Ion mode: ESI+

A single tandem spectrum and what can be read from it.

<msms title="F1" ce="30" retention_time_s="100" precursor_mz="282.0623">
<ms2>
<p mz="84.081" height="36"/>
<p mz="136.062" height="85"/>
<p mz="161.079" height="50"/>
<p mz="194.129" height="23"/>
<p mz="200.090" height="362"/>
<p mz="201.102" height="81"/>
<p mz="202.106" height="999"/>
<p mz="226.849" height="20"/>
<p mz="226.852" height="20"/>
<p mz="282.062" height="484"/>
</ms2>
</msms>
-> Tentative composition C12H13N2O4S+. What was isolated is the M+1 isotope of that ion.
